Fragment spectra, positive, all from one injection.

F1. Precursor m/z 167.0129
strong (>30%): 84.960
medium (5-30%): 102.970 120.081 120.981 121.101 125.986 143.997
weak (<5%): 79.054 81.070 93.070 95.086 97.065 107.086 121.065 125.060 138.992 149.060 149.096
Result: Reads as inorganic or metal-containing ion. Estimated probability 0.80. RT 3.0 min.

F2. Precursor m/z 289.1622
strong (>30%): 151.073 165.088 195.099 [C7H11N6O+ loss of C3H10O3]
medium (5-30%): 227.125 [C8H15N6O2+ loss of C2H6O2]
weak (<5%): 113.060 123.117 166.093 196.103 212.071 247.134 248.090 257.136 [C9H17N6O3+ loss of CH4O] 271.109 275.147
Result: [M+H]+ of C10H20N6O4; best candidate, uncertain: COCN(CO)c1nc(N)nc(N(COC)COC)n1. Likely class: Organooxygen compounds. Estimated probability 0.50. RT 3.1 min.
Ranked candidates for C10H20N6O4 [M+H]+: 0.50 COCN(CO)c1nc(N)nc(N(COC)COC)n1 | 0.13 COCNc1nc(NCOC)nc(N(CO)COC)n1 | 0.37 other

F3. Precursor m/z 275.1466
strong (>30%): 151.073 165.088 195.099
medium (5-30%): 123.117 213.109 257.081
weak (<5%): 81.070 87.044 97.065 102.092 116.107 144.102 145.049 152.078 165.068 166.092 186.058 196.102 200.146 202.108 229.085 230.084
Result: Fragments with one fitting formula: 123.117 C9H15+. Tentative formulas, best first: C11H24NaO6+ (55% of fragment height). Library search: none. RT 3.0 min.

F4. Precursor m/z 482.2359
strong (>30%): 84.081 [C5H10N+] 166.159 [C11H20N+] 298.201 [C16H28NO4+ loss of C6H9NaO5] 328.212 [C17H30NO5+ loss of C5H7NaO4] 482.236 [precursor]
medium (5-30%): 110.097 [C7H12N+] 123.117 [C9H15+] 306.134 329.215
weak (<5%): 81.070 85.084 145.050 [C6H9O4+] 167.163 184.170 185.042 242.139 299.205
Result: Likely formula C22H37NO9 ([M+Na]+, ion C22H37NNaO9+). This ion alone may not settle the call. Estimated probability 0.80. RT 3.0 min.

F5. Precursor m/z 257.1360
strong (>30%): 151.073 165.088 [C6H9N6+ loss of C3H8O3] 195.099 [C7H11N6O+ loss of C2H6O2]
medium (5-30%): 163.073 [C6H7N6+ loss of C3H10O3]
weak (<5%): 102.091 123.117 152.078 166.093 202.108 211.096 225.110
Result: Best ion formula, uncertain: C9H17N6O3+. Estimated probability 0.64. RT 3.0 min.
Ranked candidates for C9H16N6O3 [M+H]+: 0.11 COCNc1nc(NCC=O)nc(NCOC)n1 | 0.05 N-[4,6-bis(methoxymethylamino)-1,3,5-triazin-2-yl]acetamide, COCNc1nc(NCOC)nc(NC(C)=O)n1 | 0.84 other

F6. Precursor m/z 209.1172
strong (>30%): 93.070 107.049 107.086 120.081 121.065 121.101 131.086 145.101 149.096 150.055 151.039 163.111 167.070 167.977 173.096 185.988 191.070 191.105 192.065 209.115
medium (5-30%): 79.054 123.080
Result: Neutral losses: C3H6 to 167.070, CH2O2 to 163.111, C2H4O2 to 149.096, CH2O2 + H2O to 145.101. Fragments with one fitting formula: 149.096 C10H13O+, 145.101 C11H13+, 131.086 C10H11+, 123.080 C8H11O+, 121.101 C9H13+, 121.065 C8H9O+, 107.086 C8H11+, 107.049 C7H7O+, 93.070 C7H9+, 79.054 C6H7+. No formula scored well. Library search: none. RT 3.0 min.

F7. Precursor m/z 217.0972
strong (>30%): 100.039 [C4H6NO2+ (piece *C(=O)CNC(C)=O)] 175.087 [C10H11N2O+ loss of C2H2O]
medium (5-30%): 72.044 [C3H6NO+ loss of C9H7NO] 118.065 [C8H8N+ (piece *c1c[nH]c2ccccc12)] 130.065 [C9H8N+ indolylmethyl (quinolinium)] 157.076 [C10H9N2+ loss of C2H4O2] 158.060 [C10H8NO+ (piece *CC(=O)c1c[nH]c2ccccc12)] 189.055 199.086 [C12H11N2O+ loss of H2O] 207.065
weak (<5%): 101.043 159.065 171.092 [C11H11N2+ loss of CH2O2] 176.091 176.972 194.982
Result: Likely N-Acetyl-beta-oxotryptamine, CC(=O)NCC(=O)c1c[nH]c2ccccc12 (C12H12N2O2, [M+H]+). Likely class: Indoles and derivatives. Estimated probability 0.70. RT 3.0 min.
Ranked candidates for C12H12N2O2 [M+H]+: 0.70 N-Acetyl-beta-oxotryptamine, CC(=O)NCC(=O)c1c[nH]c2ccccc12 | 0.04 N-[(1S)-1-(1H-indol-3-yl)-2-oxoethyl]acetamide, CC(=O)NC(C=O)c1c[nH]c2ccccc12 | 0.26 other

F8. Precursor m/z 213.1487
strong (>30%): 97.065 [C6H9O+ loss of C6H12O2] 141.091 [C8H13O2+ loss of C4H8O] 172.097
medium (5-30%): 57.070 [C4H9+ loss of C8H12O3] 81.034 [C5H5O+ loss of C7H16O2] 123.080 [C8H11O+ loss of C4H10O2] 135.117 [C10H15+ loss of C2H6O3] 151.073 168.102 195.138 [C12H19O2+ loss of H2O]
weak (<5%): 55.055 70.065 81.070 85.065 [C5H9O+ loss of C7H12O2] 86.096 88.076 95.086 98.068 107.085 111.080 149.941 153.127
Result: Likely formula C12H20O3 ([M+H]+, ion C12H21O3+). Estimated probability 0.83. RT 2.9 min.

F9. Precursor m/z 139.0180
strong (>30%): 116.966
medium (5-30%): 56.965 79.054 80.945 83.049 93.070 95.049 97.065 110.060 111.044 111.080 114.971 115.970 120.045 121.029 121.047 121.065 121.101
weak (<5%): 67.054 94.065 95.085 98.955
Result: No formula scored well. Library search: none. RT 2.9 min.

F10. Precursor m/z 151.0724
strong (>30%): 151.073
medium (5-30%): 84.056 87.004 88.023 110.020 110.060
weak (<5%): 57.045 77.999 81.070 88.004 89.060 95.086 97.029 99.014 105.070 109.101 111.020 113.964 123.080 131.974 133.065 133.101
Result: Fragments with one fitting formula: 110.060 C6H8NO+, 95.086 C7H11+, 89.060 C4H9O2+, 84.056 C3H6N3+, 81.070 C6H9+, 57.045 C2H5N2+. No formula scored well. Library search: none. RT 3.0 min.

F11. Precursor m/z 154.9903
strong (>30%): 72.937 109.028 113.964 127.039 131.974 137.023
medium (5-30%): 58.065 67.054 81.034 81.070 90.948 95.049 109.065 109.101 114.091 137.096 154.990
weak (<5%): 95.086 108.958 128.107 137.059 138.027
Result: Likely iron adduct ion: FeC4H7N2O+. Estimated probability 0.93. RT 3.0 min.

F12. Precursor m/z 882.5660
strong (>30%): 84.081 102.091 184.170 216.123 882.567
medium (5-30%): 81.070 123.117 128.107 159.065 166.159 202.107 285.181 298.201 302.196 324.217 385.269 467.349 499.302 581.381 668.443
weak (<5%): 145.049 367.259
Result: Fragments with one fitting formula: 166.159 C11H20N+, 159.065 C7H11O4+, 128.107 C7H14NO+, 123.117 C9H15+, 102.091 C5H12NO+, 84.081 C5H10N+, 81.070 C6H9+. Often a marker: 84.081 (lysine or pipecolate immonium); isomers are possible. No formula scored well. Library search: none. RT 3.0 min.

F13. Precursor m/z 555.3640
strong (>30%): 58.065 [C3H8N+] 84.081 [C5H10N+] 216.123 [C10H18NO4+] 298.201 [C16H28NO4+] 555.364 [precursor]
medium (5-30%): 123.117 [C9H15+] 140.143 [C9H18N+] 159.065 [C7H11O4+] 166.159 [C11H20N+] 202.108 [C9H16NO4+] 299.204 341.243 [C18H33N2O4+] 423.322 [C24H43N2O4+ loss of C5H8O4]
weak (<5%): 81.070 [C6H9+] 102.091 110.096 [C7H12N+] 115.039 [C5H7O3+] 217.126 242.138 [C12H20NO4+] 258.170 [C13H24NO4+] 416.227 [C20H34NO8+ loss of C9H17N] 424.325
Result: Likely formula C29H50N2O8 ([M+H]+, ion C29H51N2O8+). Estimated probability 0.90. RT 2.9 min.

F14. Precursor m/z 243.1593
strong (>30%): 135.117 [C10H15+ loss of C3H8O4] 163.112 [C11H15O+ loss of C2H8O3] 181.122 [C11H17O2+ loss of C2H6O2] 187.123 207.138 [C13H19O2+ loss of 2 H2O] 215.118
medium (5-30%): 57.070 [C4H9+ loss of C9H14O4] 93.070 [C7H9+ loss of C6H14O4] 95.086 [C7H11+ loss of C6H12O4] 107.086 [C8H11+ loss of C5H12O4] 121.101 [C9H13+ loss of C4H10O4] 123.080 [C8H11O+ loss of C5H12O3] 135.081 151.073 153.091 [C9H13O2+ loss of C4H10O2] 160.112 161.132 [C12H17+ loss of CH6O4] 165.127 [C11H17O+ loss of C2H6O3] 179.143 [C12H19O+ loss of CH2O2 + H2O] 181.086 [C10H13O3+ loss of C3H10O] 189.127 225.148 [C13H21O3+ loss of H2O]
Result: Likely formula C13H22O4 ([M+H]+, ion C13H23O4+). Estimated probability 0.85. RT 3.0 min.

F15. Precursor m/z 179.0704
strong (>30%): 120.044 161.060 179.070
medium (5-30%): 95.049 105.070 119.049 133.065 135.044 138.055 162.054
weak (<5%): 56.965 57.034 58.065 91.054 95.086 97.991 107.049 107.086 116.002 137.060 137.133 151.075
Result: Likely formula C10H10O3 ([M+H]+, ion C10H11O3+). RT 3.1 min.

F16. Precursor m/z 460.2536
strong (>30%): 123.117 [C9H15+] 216.123 [C10H18NO4+] 246.134 [C11H20NO5+] 460.254 [precursor]
medium (5-30%): 81.070 [C6H9+] 84.081 [C5H10N+] 99.044 [C5H7O2+] 102.091 [C5H12NO+] 115.039 [C5H7O3+] 145.050 [C6H9O4+] 159.065 [C7H11O4+] 189.076 [C8H13O5+] 217.127
weak (<5%): 101.023 124.120 176.092 [C7H14NO4+] 242.139 [C12H20NO4+] 247.137
Result: Best ion formula, uncertain: C22H38NO9+. Estimated probability 0.87. RT 2.9 min.

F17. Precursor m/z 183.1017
strong (>30%): 183.102 [precursor]
medium (5-30%): 113.964 122.060 123.044 [C7H7O2+ loss of C3H8O] 123.080 [C8H11O+ loss of C2H4O2] 125.060 [C7H9O2+ loss of C3H6O] 131.974 159.969 165.091 [C10H13O2+ loss of H2O]
weak (<5%): 72.937 81.070 [C6H9+ loss of C4H6O3] 93.070 [C7H9+ loss of C3H6O3] 95.049 [C6H7O+ loss of C4H8O2] 95.086 [C7H11+ loss of C3H4O3] 97.065 [C6H9O+ loss of C4H6O2] 111.044 [C6H7O2+ loss of C4H8O] 119.086 [C9H11+ loss of CH2O2 + H2O] 137.096 [C9H13O+ loss of CH2O2] 139.076 [C8H11O2+ loss of C2H4O] 141.055 [C7H9O3+ loss of C3H6] 141.959 167.070 [C9H11O3+ loss of CH4]
Result: Likely formula C10H14O3 ([M+H]+, ion C10H15O3+). Estimated probability 0.86. RT 3.0 min.

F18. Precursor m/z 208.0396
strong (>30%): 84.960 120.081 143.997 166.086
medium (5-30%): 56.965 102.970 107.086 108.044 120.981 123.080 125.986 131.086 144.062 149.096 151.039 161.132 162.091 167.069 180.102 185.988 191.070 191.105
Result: Likely calcium adduct ion: CaC7H10N3O2+. A better scan would help confirm this. Estimated probability 0.79. RT 3.0 min.

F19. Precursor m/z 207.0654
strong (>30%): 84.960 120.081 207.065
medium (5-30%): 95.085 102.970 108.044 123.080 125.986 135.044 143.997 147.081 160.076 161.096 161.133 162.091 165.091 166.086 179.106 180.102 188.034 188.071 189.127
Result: Likely calcium adduct ion: CaC5H15N2O4+. Estimated probability 0.61. RT 2.9 min.

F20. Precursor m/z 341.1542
strong (>30%): 217.081 [C6H11N5O4+•] 249.107 [C8H14N6NaO2+ loss of C3H8O3] 279.118 [C9H16N6NaO3+ loss of C2H6O2]
medium (5-30%): 116.071 [C5H10NO2+] 263.055 280.121 305.066 341.152 [precursor]
weak (<5%): 70.065 123.117 150.091 187.071 218.083 219.065 250.109 273.055 278.050 293.133 [C10H18N6NaO3+ loss of CH4O2] 294.134 319.076 323.075 324.144
Result: Likely formula C11H22N6O5 ([M+Na]+, ion C11H22N6NaO5+). Estimated probability 0.75. RT 3.0 min.
Ranked candidates for C11H22N6O5 [M+Na]+: 0.20 COCNc1nc(N(CO)COC)nc(N(CO)COC)n1 | 0.17 COCN(CO)c1nc(NCO)nc(N(COC)COC)n1 | 0.63 other

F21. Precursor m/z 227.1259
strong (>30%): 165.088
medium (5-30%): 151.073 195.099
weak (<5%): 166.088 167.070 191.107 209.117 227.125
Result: Neutral losses: CH4O to 195.099. Tentative formulas, best first: C10H20NaO4+ (64% of fragment height). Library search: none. RT 3.0 min.

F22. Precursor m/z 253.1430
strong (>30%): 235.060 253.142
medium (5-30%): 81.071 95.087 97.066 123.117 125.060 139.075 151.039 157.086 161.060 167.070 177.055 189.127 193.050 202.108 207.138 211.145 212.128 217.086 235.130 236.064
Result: The ion is C14H21O4+. A better scan would help confirm this. RT 3.0 min.

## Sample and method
Sample origin: Alternaria
MS platform: Q Exactive
Material: fungal culture extract
Method: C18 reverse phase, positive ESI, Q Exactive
Time: 3 weeks
Extract: ethyl acetate
Data set: Chemical and Genetic Fungal Diversity
